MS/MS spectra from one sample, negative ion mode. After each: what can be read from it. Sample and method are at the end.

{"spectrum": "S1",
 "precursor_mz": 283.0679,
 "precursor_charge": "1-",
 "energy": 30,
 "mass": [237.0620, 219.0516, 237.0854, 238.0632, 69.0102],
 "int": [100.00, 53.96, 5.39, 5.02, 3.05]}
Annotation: Neutral losses: CH2O2 to 237.0620, CH2O2 + H2O to 219.0516. Candidate ion formulas, none certain: C10H11N4O6- (73% of fragment height). Retention 8.0 min.

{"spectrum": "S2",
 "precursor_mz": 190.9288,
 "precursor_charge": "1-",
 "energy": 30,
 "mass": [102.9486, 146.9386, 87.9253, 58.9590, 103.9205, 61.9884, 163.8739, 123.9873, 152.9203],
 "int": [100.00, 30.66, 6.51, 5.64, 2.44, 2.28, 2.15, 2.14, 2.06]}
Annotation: Reads as inorganic or metal-containing ion. (p = 0.80). Retention 8.0 min.

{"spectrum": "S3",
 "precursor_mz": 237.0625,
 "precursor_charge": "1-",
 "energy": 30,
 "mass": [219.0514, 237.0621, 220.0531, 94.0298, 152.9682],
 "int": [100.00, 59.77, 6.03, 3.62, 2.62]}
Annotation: Neutral losses: H2O to 219.0514. Candidate ion formulas, none certain: C9H17O3S2- (71% of fragment height); C9H9N4O4- (16% of fragment height). Retention 8.0 min.

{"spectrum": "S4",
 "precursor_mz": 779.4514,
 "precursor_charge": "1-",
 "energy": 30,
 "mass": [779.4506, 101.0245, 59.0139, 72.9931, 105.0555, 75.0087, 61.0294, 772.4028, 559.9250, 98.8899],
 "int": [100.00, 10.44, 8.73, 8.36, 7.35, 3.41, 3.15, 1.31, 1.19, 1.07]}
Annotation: No confident match or formula. Retention 8.1 min.

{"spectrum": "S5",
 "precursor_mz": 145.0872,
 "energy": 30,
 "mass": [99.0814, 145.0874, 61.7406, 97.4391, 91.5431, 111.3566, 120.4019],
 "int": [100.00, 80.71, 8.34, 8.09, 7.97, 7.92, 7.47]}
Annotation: Neutral losses: CH2O2 to 99.0814. Composition C7H13O3-; not identified further. This scan alone may not settle the call. (p = 0.97). Retention 8.1 min.

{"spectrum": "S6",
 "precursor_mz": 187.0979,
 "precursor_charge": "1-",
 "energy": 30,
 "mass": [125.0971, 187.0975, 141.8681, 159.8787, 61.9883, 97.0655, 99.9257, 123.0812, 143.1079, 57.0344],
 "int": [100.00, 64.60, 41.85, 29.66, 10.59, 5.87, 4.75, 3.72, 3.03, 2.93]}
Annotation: Tentative composition C9H15O4-. The call may need more than this one scan. (p = 0.73). Retention 8.1 min.

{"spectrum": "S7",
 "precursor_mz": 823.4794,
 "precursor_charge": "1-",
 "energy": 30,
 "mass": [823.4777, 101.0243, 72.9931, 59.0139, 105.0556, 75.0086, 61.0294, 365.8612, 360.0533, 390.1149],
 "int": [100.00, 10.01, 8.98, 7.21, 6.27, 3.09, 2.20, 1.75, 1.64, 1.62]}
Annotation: No confident match or formula. Retention 8.2 min.

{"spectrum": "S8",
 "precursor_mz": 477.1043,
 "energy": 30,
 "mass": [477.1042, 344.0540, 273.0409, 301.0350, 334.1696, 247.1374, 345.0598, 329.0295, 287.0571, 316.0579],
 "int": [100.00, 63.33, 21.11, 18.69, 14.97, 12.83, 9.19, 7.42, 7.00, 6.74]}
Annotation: Main product ions: 329.0295 C16H9O8-, 301.0350 C15H9O7-, 273.0409 C14H9O6-. [M-H]- of C22H22O12; a weak lead is COc1cc(-c2oc3cc(O)cc(O)c3c(=O)c2OC2OCC(O)C(O)C2O)cc(OC)c1O or something close to it. (p = 0.52). Retention 8.3 min.
Candidates for C22H22O12 [M-H]-, with the chance of each: 0.16 COc1cc(-c2oc3cc(O)cc(O)c3c(=O)c2OC2OC(CO)C(O)C2O)cc(OC)c1O; 0.16 COc1cc(-c2oc3cc(O)cc(O)c3c(=O)c2OC2OCC(O)C(O)C2O)cc(OC)c1O; 0.68 something else

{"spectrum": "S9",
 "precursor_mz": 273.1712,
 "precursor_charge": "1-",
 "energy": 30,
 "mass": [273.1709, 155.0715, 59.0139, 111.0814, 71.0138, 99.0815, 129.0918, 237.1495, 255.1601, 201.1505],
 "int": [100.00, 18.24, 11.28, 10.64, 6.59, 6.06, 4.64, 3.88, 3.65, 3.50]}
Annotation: Neutral losses: H2O to 255.1601, 2 H2O to 237.1495. Fragments: 155.0715 C8H11O3-, 111.0814 C7H11O-, 71.0138 C3H3O2-, 59.0139 C2H3O2-. Tentatively the lipid FA 14:1;O3 (C14H26O5, [M-H]-). (p = 0.62). Retention 8.3 min.

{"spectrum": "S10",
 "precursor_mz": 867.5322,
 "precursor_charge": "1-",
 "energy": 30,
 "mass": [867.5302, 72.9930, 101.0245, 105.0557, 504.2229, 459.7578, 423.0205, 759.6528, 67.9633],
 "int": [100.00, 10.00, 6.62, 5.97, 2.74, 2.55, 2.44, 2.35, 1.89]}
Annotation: No annotation. Retention 8.4 min.

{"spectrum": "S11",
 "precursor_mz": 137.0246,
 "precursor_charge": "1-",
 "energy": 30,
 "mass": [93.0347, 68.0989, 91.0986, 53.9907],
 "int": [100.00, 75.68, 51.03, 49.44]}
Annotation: Neutral losses: CO2 to 93.0347. Likely formula C7H6O3 ([M-H]-, ion C7H5O3-). Much of the strong signal is not assigned to this ion. Retention 8.4 min.

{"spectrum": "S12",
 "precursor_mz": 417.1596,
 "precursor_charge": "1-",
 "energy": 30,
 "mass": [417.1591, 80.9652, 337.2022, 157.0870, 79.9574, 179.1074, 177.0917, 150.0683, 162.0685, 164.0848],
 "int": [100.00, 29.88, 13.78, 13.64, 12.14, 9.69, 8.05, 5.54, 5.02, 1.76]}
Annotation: Neutral losses: SO3 to 337.2022. Fragments: 337.2022 C19H29O5-, 157.0870 C8H13O3-, 80.9652 HO3S-. Likely formula C19H30O8S ([M-H]-, ion C19H29O8S-). (p = 0.89). Retention 8.4 min.

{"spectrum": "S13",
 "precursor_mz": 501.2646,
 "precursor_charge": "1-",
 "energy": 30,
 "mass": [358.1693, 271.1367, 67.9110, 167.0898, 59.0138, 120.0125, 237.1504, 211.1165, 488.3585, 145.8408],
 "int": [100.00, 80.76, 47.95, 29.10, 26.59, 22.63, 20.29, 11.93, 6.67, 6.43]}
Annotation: Unknown. Retention 8.5 min.

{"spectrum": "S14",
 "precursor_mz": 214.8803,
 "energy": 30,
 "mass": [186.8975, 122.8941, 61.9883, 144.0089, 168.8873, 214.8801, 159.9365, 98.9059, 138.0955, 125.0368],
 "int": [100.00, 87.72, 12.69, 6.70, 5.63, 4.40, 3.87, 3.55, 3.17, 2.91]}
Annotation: Reads as inorganic or metal-containing ion. (p = 0.80). Retention 8.5 min.

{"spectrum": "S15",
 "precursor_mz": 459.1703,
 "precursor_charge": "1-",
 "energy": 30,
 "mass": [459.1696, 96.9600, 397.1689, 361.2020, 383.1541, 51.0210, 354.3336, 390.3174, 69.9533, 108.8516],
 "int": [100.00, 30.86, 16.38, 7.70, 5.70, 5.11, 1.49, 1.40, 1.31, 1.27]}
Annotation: Fragment formulas: 397.1689 C20H29O6S-, 96.9600 HO4S-. Tentative composition C21H31O9S-. (p = 0.88). Retention 8.6 min.

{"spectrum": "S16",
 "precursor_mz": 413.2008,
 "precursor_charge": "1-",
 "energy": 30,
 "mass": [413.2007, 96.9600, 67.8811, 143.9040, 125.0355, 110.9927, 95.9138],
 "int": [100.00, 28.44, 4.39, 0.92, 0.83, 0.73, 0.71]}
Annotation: Tentative composition C21H33O6S-. This ion alone may not settle the call. (p = 0.58). Retention 8.6 min.

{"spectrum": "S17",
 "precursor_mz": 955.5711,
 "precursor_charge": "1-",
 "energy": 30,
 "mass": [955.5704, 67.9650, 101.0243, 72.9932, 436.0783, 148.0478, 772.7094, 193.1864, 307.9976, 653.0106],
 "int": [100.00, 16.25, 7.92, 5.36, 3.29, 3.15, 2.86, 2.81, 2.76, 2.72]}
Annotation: Unknown. Retention 8.6 min.

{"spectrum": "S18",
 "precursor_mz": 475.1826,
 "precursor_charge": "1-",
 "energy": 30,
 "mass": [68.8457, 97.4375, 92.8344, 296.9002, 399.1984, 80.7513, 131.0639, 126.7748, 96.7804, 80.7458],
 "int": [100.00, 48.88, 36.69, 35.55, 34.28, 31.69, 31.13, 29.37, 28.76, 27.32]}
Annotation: Composition C21H31O12-; not identified further. This ion alone may not settle the call. Much of the strong signal is not assigned to this ion. Retention 8.6 min.

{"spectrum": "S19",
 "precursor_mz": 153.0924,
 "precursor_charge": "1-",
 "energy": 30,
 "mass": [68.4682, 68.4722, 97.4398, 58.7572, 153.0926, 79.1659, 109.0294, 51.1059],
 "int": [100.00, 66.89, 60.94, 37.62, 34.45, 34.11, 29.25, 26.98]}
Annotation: Tentative composition C9H13O2-. This ion alone may not settle the call. Much of the strong signal is not assigned to this ion. Retention 8.7 min.

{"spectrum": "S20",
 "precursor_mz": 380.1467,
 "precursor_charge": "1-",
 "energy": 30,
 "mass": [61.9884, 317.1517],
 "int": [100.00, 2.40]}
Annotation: Tentative composition C17H22N3O7-. (p = 0.85). Retention 8.7 min.

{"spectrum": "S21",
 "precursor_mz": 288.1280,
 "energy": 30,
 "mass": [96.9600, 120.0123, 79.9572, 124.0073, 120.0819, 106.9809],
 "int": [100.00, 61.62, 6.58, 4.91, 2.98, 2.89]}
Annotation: Tentative composition C13H22NO4S-. This scan alone may not settle the call. (p = 0.77) The spectrum may be mixed. Retention 8.8 min.

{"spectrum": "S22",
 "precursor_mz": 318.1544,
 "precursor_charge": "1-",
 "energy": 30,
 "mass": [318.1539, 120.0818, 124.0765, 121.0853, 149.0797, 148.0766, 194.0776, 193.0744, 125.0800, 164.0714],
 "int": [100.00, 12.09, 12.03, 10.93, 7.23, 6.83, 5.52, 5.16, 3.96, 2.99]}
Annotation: Tentative composition C17H21N2O4-. The selected precursor is its M+1 isotope peak. Retention 8.8 min.

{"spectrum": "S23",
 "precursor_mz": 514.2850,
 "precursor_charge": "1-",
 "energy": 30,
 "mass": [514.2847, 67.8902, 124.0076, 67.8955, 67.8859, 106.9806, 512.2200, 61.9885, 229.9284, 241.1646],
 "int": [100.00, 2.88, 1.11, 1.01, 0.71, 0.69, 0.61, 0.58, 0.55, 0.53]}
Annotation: Assigned ions: 124.0076 C2H6NO3S-, 106.9806 C2H3O3S-. Tentative composition C26H44NO7S-. Retention 8.8 min.

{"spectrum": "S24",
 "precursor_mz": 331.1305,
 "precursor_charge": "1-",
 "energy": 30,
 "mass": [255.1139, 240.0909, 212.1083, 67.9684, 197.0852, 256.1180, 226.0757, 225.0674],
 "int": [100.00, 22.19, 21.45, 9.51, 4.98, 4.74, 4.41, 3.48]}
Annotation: Fragments: 255.1139 C15H15N2O2-, 212.1083 C14H14NO-. Tentative composition C17H19N2O5-. (p = 0.66). Retention 8.8 min.

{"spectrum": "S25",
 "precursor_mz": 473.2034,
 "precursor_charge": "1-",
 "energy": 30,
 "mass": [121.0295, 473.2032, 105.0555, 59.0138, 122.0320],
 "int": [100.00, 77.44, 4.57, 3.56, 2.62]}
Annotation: Fragments: 121.0295 C7H5O2-, 105.0555 C4H9O3-. Tentative composition C22H33O11-. (p = 0.59). Retention 8.8 min.
Candidates for C22H34O11 [M-H]-, with the chance of each: 0.08 O=C(O)c1ccc(C(=O)OCCOCCOCCOCCOCCOCCOCCO)cc1 (in silico); 0.03 O=C(O)c1ccccc1C(=O)OCCOCCOCCOCCOCCOCCOCCO (in silico); 0.03 O=C(O)c1cccc(C(=O)OCCOCCOCCOCCOCCOCCOCCO)c1 (in silico); 0.86 something else

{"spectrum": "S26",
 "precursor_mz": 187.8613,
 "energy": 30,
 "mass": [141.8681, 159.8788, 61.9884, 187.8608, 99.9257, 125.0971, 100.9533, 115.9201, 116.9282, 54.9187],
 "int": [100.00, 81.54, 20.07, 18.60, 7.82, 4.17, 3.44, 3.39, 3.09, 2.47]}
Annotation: Reads as inorganic or metal-containing ion. (p = 0.80). Retention 8.9 min.

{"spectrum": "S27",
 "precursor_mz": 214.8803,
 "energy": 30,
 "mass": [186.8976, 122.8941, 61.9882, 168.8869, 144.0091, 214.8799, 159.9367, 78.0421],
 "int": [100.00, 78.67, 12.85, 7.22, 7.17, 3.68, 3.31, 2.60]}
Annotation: Reads as inorganic or metal-containing ion. (p = 0.80). Retention 8.9 min.

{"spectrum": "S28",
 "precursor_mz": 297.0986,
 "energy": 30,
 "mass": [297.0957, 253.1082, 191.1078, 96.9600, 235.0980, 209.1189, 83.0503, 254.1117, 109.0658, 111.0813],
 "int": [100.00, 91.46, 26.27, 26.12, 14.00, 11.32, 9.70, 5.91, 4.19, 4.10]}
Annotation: Neutral losses: CO2 to 253.1082. Candidate ion formulas, none certain: C14H17O7- (62% of fragment height). If right, neutral C14H18O7, [M-H]-. If C14H17O7-: fragment formulas: 253.1082 C13H17O5-, 235.0980 C13H15O4-, 209.1189 C12H17O3-, 191.1078 C12H15O2-. Retention 8.9 min.

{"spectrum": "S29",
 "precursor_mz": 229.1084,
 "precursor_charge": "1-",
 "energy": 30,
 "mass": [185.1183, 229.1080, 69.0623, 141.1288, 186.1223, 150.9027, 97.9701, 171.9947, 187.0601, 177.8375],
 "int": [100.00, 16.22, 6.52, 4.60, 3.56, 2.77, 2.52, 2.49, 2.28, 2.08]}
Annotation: Neutral losses: CO2 to 185.1183. Likely formula C11H18O5 ([M-H]-, ion C11H17O5-). This scan alone may not settle the call. (p = 0.82). Retention 9.0 min.
Candidates for C11H18O5 [M-H]-, with the chance of each: 0.10 9-hydroxyhexylitaconic acid, C=C(C(=O)O)C(CCCCC(C)O)C(=O)O; 0.05 2-(6-hydroxyhexyl)-3-methylidenebutanedioic acid, C=C(C(=O)O)C(CCCCCCO)C(=O)O; 0.85 something else

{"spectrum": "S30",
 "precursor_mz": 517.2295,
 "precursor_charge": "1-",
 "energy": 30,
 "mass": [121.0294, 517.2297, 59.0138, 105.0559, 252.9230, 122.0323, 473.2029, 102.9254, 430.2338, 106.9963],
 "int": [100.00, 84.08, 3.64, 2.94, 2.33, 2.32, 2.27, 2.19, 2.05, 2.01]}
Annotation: Tentative composition C24H37O12-. Likely class: Benzene and substituted derivatives. (p = 0.67). Retention 9.0 min.
Candidates for C24H38O12 [M-H]-, with the chance of each: 0.08 O=C(O)c1ccc(C(=O)OCCOCCOCCOCCOCCOCCOCCOCCO)cc1 (in silico); 0.03 O=C(O)c1cccc(C(=O)OCCOCCOCCOCCOCCOCCOCCOCCO)c1 (in silico); 0.03 O=C(O)OCCOCCOCCOCCOCCOCCOCCOCCOC(=O)c1ccccc1 (in silico); 0.86 something else

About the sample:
Mass spectrometer: Thermo Scientific Q Exactive Plus
